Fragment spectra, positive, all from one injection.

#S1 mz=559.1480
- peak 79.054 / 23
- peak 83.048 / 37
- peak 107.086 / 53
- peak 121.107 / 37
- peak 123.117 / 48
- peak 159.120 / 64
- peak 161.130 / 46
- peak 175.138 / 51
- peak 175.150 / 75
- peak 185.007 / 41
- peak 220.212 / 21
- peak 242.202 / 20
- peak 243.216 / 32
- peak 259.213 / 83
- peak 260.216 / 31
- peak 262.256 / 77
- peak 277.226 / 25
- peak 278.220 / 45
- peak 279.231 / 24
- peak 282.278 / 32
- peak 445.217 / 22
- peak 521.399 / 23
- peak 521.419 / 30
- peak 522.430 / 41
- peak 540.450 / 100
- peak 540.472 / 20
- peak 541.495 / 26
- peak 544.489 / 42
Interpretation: Low-mass fragments fit 123.117 C9H15+, 107.086 C8H11+, 79.054 C6H7+. No formula scored well. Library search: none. Retention 7.2 min.

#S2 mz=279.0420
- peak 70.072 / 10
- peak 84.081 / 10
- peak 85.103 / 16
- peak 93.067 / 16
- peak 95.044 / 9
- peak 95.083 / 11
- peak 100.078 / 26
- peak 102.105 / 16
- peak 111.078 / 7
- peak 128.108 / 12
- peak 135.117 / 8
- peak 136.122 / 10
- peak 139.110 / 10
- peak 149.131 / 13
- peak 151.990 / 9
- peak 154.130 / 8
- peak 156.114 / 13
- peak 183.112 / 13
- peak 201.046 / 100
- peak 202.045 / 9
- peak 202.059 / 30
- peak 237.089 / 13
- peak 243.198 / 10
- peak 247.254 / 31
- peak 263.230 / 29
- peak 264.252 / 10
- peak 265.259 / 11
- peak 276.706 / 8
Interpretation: No formula scored well. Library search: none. Retention 7.2 min.

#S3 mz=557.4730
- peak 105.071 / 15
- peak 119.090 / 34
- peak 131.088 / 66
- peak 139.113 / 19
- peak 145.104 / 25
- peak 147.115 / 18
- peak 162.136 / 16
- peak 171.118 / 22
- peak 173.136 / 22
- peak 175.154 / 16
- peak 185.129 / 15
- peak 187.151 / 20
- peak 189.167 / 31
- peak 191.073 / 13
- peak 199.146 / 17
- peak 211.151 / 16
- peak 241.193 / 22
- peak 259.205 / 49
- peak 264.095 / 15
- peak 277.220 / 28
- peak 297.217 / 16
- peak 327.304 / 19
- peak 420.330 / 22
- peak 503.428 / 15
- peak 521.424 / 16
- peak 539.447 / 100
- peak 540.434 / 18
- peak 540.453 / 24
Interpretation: Low-mass fragments fit 171.118 C13H15+, 105.071 C8H9+. No formula scored well. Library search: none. Retention 7.2 min.

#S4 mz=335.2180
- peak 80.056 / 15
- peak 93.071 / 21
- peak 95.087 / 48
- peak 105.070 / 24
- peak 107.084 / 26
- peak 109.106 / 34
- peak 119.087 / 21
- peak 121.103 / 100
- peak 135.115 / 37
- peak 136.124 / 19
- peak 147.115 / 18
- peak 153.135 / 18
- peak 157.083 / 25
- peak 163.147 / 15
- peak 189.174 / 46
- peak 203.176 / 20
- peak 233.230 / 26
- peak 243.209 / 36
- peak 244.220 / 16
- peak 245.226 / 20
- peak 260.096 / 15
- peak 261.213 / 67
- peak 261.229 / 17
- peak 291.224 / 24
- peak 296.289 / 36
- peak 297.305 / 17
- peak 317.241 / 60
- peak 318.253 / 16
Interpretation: Losses from the precursor: C5H8O4 to 203.176. Low-mass fragments fit 119.087 C9H11+, 105.070 C8H9+, 93.071 C7H9+. No formula scored well. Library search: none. Retention 7.2 min.

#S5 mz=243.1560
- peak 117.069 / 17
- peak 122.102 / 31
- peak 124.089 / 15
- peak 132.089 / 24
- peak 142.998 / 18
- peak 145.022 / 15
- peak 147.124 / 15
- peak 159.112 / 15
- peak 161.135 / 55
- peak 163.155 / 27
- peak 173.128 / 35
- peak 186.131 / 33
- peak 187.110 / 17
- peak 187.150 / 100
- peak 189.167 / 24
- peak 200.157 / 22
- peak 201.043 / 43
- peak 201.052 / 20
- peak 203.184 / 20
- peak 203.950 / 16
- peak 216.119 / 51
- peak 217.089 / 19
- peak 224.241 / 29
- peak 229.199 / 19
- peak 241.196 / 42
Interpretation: Low-mass fragments fit 163.155 C6H19N4O+, 147.124 C5H15N4O+. No formula scored well. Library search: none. Retention 7.2 min.

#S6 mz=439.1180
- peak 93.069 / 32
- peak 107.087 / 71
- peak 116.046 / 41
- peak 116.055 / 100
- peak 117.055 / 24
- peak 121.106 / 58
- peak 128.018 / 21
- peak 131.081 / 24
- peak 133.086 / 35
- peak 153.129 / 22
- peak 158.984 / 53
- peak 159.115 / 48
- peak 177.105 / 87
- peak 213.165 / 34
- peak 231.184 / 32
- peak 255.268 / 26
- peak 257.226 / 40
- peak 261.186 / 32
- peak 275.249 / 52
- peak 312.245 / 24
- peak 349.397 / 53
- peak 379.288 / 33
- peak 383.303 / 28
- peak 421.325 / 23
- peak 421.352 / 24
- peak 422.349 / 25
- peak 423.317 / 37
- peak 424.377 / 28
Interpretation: Low-mass fragments fit 133.086 C6H13O3+, 117.055 C5H9O3+, 93.069 C7H9+. No formula scored well. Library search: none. Retention 7.2 min.

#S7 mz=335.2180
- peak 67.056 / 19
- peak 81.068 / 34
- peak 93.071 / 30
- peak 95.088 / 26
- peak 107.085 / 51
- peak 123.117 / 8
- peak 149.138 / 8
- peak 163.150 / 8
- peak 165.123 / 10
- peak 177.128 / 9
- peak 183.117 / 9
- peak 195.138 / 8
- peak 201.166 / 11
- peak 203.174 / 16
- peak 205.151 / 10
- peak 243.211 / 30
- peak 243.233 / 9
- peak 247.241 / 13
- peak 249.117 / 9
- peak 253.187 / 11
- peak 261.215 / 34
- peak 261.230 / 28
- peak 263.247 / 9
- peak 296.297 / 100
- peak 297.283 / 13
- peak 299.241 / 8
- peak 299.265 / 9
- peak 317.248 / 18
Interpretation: Low-mass fragments fit 123.117 C9H15+, 107.085 C8H11+. No formula scored well. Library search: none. Retention 7.2 min.

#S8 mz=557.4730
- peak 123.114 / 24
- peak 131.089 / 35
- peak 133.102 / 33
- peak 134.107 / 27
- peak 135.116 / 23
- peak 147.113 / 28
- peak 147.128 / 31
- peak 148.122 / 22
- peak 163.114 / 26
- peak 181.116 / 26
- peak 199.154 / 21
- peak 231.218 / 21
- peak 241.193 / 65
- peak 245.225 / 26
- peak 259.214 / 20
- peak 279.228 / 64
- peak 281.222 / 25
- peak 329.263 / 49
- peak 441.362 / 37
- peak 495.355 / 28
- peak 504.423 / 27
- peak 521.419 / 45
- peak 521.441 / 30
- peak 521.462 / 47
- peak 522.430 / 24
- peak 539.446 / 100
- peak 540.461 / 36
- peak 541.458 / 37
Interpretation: Low-mass fragments fit 147.113 C6H15N2O2+, 133.102 C10H13+. No formula scored well. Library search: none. Retention 7.2 min.

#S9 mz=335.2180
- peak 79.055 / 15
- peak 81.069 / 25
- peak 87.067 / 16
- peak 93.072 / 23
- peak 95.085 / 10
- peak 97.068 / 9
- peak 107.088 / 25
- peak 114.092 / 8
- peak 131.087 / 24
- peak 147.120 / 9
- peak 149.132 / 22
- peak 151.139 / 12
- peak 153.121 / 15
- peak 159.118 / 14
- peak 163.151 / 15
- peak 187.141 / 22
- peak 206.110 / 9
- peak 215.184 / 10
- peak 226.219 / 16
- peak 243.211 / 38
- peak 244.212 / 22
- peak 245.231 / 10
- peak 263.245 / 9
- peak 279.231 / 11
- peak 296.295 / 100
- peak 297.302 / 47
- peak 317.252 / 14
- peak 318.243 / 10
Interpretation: Low-mass fragments fit 131.087 C10H11+, 114.092 C6H12NO+, 79.055 C6H7+. No formula scored well. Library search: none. Retention 7.2 min.

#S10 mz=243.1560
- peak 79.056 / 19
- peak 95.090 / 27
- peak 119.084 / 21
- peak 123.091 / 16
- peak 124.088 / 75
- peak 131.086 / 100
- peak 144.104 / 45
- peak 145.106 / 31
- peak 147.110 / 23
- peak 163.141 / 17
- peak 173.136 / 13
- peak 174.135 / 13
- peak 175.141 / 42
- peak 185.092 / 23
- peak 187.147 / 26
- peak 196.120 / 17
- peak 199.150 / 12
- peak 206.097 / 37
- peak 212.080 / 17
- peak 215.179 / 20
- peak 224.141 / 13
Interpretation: Low-mass fragments fit 174.135 C6H16N5O+. No formula scored well. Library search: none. Retention 7.2 min.

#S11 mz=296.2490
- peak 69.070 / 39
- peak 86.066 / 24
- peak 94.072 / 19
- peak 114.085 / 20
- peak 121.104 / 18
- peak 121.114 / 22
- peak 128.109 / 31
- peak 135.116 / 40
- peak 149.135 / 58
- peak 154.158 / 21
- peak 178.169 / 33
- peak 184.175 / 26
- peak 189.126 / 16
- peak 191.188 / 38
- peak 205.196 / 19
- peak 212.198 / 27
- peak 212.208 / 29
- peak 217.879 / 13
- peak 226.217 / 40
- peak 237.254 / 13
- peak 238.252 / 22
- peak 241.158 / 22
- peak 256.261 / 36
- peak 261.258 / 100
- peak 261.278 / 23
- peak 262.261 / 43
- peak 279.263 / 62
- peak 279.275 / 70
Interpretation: Low-mass fragments fit 69.070 C5H9+. No formula scored well. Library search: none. Retention 7.2 min.

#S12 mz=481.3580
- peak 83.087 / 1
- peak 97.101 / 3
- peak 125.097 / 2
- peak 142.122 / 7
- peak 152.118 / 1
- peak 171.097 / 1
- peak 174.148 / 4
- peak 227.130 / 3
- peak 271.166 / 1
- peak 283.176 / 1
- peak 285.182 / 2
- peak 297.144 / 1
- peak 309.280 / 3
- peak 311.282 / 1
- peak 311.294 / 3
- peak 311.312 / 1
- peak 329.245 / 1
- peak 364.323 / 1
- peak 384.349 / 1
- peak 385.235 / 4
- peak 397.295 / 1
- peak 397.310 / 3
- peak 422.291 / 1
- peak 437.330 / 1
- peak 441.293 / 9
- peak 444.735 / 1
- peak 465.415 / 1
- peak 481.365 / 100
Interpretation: Low-mass fragments fit 125.097 C8H13O+, 97.101 C7H13+. No formula scored well. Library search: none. Retention 7.3 min.

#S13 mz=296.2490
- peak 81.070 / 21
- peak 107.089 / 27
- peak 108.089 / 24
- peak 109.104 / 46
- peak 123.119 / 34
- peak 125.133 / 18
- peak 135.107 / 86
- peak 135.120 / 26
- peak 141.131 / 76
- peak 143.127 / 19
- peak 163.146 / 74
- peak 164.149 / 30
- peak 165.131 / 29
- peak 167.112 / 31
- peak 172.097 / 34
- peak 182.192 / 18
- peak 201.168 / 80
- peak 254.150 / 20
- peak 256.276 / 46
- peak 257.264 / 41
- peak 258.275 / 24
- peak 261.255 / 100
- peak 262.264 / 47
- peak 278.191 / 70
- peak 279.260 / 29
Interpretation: Low-mass fragments fit 81.070 C6H9+. No formula scored well. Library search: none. Retention 7.3 min.

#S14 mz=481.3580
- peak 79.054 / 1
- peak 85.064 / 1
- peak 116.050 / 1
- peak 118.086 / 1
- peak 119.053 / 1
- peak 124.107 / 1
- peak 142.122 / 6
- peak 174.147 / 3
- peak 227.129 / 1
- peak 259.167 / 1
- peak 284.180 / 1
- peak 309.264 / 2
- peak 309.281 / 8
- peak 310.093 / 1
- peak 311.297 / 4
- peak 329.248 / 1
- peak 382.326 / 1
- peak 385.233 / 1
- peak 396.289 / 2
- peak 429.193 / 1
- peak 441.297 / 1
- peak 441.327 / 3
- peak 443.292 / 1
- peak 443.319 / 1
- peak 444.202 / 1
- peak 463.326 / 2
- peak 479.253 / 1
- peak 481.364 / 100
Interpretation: Low-mass fragments fit 118.086 C5H12NO2+, 116.050 C8H6N+, 79.054 C6H7+. No formula scored well. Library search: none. Retention 7.3 min.

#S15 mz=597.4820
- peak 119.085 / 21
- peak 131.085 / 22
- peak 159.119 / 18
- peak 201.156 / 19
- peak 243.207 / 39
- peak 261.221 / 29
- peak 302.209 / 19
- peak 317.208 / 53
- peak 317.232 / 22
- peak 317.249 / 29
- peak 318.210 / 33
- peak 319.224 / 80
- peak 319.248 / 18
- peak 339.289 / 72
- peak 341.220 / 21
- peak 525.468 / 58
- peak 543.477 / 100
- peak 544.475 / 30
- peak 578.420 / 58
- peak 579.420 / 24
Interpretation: Low-mass fragments fit 131.085 C10H11+, 119.085 C9H11+. No formula scored well. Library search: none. Retention 7.3 min.

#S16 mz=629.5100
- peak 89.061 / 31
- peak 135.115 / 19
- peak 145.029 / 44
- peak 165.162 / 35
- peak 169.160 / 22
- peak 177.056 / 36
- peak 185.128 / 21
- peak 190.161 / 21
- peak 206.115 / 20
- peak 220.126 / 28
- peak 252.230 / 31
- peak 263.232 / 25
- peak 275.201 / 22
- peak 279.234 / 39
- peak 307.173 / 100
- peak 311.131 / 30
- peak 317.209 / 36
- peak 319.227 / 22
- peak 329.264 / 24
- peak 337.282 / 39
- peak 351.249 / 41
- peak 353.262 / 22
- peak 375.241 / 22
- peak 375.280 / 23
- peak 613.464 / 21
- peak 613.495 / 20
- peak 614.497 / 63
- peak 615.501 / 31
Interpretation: Low-mass fragments fit 89.061 C4H9O2+. No formula scored well. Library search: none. Retention 7.4 min.

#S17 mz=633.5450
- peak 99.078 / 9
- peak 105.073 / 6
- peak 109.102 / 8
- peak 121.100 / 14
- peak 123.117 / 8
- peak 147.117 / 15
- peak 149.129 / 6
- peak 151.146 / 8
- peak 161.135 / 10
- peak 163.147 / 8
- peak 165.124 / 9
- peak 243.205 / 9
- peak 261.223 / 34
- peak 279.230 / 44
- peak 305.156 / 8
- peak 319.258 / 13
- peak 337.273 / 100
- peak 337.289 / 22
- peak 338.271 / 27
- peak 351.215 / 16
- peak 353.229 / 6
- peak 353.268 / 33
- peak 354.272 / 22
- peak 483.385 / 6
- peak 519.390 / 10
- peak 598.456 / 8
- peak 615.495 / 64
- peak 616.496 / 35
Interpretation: Low-mass fragments fit 165.124 C6H17N2O3+, 149.129 C6H17N2O2+, 147.117 C11H15+, 123.117 C9H15+, 109.102 C8H13+. No formula scored well. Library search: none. Retention 7.4 min.

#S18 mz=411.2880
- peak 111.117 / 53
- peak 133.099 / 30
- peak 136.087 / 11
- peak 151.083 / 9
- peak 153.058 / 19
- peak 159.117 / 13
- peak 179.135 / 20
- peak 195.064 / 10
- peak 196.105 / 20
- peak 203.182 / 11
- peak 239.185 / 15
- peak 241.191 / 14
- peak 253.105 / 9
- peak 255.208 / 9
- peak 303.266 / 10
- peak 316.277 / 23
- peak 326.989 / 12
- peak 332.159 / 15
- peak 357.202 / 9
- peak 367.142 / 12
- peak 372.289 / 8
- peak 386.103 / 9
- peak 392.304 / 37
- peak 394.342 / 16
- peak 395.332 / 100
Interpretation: Low-mass fragments fit 159.117 C12H15+, 111.117 C8H15+. No formula scored well. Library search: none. Retention 7.4 min.

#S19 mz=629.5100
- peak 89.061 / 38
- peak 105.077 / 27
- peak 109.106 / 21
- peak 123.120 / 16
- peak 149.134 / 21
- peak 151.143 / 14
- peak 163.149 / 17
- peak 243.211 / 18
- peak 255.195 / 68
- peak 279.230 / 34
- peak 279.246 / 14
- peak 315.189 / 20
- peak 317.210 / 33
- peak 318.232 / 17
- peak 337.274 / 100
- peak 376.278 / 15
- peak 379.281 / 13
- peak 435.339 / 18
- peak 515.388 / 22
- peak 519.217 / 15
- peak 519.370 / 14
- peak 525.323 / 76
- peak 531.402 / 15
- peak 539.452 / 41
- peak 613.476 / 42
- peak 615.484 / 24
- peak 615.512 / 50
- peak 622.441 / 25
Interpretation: Low-mass fragments fit 163.149 C12H19+, 89.061 C4H9O2+. No formula scored well. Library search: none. Retention 7.4 min.

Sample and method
Species: Lecanicillium psalliotae
MS platform: Xevo TQ MS
Strain: H35
Medium: brown rice
Study: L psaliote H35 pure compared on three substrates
Keywords: Hyperparasite fungi
MassIVE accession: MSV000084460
